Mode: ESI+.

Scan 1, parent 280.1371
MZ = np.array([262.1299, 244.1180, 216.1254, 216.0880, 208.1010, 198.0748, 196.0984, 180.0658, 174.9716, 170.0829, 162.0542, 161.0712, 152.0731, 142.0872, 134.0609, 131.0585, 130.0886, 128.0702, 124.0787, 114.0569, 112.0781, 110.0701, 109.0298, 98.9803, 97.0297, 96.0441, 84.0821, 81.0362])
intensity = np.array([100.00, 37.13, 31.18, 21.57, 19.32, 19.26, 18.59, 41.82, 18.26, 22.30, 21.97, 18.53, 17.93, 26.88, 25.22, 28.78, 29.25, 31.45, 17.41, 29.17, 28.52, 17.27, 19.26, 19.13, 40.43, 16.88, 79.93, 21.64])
ion = ["C11H20NO6+ (H2O lost)", "C11H18NO5+ (2 H2O lost)", "C10H18NO4+ (CH2O2 + H2O lost)", "C9H14NO5+ (C2H8O2 lost)", "", "", "C10H14NO3+ (CH8O4 lost)", "C9H10NO3+", "", "C8H12NO3+", "", "", "C8H10NO2+", "C7H12NO2+", "C8H8NO+", "", "C6H12NO2+", "C6H10NO2+", "", "C5H8NO2+", "C6H10NO+", "", "C6H5O2+", "", "C5H5O2+", "C5H6NO+", "C5H10N+", ""]
Assignment: Best ion formula, uncertain: C11H22NO7+. Eluted at 0.3 min.
Ranked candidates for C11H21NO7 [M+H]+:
- CC(C)C(NCC(=O)C(O)C(O)C(O)CO)C(=O)O: 8%
- N-(1-deoxy-fructopyranos-1-yl)-valine betaine, CC(C)C(NCC1(O)OCC(O)C(O)C1O)C(=O)O: 5%
- other: 87%

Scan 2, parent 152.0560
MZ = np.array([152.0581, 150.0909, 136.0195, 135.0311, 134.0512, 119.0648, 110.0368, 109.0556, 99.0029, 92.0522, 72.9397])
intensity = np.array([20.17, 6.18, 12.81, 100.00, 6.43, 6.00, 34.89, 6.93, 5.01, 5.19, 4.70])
ion = ["C5H6N5O+ (precursor)", "", "", "C5H3N4O+ (NH3 lost)", "", "", "C4H4N3O+ (CH2N2 lost)", "", "", "", ""]
Assignment: Composition C5H6N5O+; not identified further. Likely class: Imidazopyrimidines. This scan alone may not settle the call. Eluted at 0.4 min.

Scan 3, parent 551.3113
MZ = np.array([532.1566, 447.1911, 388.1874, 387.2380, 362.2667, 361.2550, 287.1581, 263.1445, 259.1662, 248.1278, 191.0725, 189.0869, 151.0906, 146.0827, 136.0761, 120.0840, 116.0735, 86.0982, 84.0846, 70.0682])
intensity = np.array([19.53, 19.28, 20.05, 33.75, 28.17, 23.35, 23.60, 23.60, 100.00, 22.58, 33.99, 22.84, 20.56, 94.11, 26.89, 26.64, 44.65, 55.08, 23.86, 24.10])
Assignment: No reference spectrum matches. No formula scored well. Fragments with one fitting formula: 146.0827 C6H12NO3+, 86.0982 C5H12N+. Commonly read as 86.0982 (leucine or isoleucine immonium), though other structures fit. Eluted at 3.5 min.

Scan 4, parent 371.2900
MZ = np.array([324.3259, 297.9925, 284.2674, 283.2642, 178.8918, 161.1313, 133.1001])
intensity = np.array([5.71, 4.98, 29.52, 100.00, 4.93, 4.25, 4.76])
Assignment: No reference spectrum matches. Ranked ion formulas (unconfirmed): C25H39O2+ (score 0.22, explains 38%). Eluted at 7.0 min.

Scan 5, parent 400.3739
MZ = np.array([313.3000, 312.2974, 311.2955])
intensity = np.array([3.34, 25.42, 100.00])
ion = ["", "", "C20H39O2+ (C4H11NO lost)"]
Assignment: [M]+ of C24H50NO3; a weak lead is 2-hydroxyethyl-dimethyl-(2-octadecanoyloxyethyl)azanium, CCCCCCCCCCCCCCCCCC(=O)OCC[N+](C)(C)CCO or something close to it. Eluted at 7.7 min.
Ranked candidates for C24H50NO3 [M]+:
- 2-hydroxyethyl-dimethyl-(2-octadecanoyloxyethyl)azanium, CCCCCCCCCCCCCCCCCC(=O)OCC[N+](C)(C)CCO: 59%
- other: 41%

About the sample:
Organism: Mus musculus
Instrument: maXis
Study design: Tyrosine hydroxylase (TH)-expressing gut-associated neurons in mice were chemogenetically activated with an excitatory DREADD and C21, compared with control virus mice. Fecal samples were collected before and during treatment, and cecal contents at the end, for untargeted metabolomics.
Genotype: TH-Cre
Treatment: control virus (no DREADD) with C21
Material: feces
Time: day 9 of C21
Keywords: mouse, enteric nervous system
